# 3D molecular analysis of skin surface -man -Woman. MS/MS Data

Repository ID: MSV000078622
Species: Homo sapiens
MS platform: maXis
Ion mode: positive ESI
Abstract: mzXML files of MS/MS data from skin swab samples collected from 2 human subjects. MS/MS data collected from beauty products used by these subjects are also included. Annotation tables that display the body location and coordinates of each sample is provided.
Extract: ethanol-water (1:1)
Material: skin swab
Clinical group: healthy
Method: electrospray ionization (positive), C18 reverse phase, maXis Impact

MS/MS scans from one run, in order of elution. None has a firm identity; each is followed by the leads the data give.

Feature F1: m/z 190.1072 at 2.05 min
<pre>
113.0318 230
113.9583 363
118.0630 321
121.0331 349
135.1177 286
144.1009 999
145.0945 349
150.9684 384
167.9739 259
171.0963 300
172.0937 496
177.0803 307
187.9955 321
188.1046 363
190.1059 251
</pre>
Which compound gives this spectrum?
Best ion formula, uncertain: C8H16NO4+. This scan alone may not settle the call. Some main peaks are unassigned, so the spectrum may be mixed.

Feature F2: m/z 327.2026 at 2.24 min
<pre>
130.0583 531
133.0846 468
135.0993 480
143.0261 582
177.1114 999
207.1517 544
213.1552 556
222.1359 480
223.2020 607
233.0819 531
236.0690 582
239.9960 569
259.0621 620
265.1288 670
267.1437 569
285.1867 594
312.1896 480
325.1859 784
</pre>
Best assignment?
[M+H]+ of C14H30O8; best candidate, uncertain: heptaethylene glycol, OCCOCCOCCOCCOCCOCCOCCO. Some main peaks are unassigned, so the spectrum may be mixed.

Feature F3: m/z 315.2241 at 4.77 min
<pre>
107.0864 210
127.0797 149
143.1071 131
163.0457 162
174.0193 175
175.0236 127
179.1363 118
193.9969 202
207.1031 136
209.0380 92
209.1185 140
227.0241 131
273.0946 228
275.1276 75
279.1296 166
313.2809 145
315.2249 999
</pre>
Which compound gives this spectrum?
Best ion formula, uncertain: C14H32N2NaO4+. This ion alone may not settle the call.

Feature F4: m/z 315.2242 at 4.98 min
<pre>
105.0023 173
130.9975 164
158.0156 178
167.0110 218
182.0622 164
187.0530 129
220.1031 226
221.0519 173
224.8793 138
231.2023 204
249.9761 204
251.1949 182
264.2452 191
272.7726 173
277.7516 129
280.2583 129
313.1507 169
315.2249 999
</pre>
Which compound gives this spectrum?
Best ion formula, uncertain: C14H32N2NaO4+. This ion alone may not settle the call. Some main peaks are unassigned, so the spectrum may be mixed.

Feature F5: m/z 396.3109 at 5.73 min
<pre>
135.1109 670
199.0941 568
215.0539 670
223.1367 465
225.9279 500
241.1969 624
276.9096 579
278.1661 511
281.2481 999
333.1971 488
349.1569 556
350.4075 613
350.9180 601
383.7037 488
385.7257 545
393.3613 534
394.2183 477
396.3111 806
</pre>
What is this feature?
Best ion formula, uncertain: C23H42NO4+. Some main peaks are unassigned, so the spectrum may be mixed.

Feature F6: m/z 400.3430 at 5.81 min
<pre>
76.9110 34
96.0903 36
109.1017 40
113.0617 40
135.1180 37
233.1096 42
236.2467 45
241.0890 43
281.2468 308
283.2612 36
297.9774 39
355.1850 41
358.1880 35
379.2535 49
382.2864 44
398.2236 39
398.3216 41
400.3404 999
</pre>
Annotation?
Best ion formula, uncertain: C23H46NO4+.

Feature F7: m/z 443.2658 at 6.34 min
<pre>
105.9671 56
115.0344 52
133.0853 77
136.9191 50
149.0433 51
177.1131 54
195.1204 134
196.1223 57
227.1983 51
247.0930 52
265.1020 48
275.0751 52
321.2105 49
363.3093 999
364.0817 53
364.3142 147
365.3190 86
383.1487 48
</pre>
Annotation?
Best ion formula, uncertain: C20H43O8S+. (p = 0.58).
Possible structures for C20H42O8S [M+H]+ (probability): CCCCCCCCCCCCOCCOCCOCCOCCOS(=O)(=O)O 0.38; none of these 0.62
Peak assignments: 133.0853 = C6H13O3+; 177.1131 = C8H17O4+; 195.1204 = C12H19S+; 227.1983 = C14H27O2+; 321.2105 = C16H33O4S+; 363.3093 = C20H43O5+ (loss of SO3)
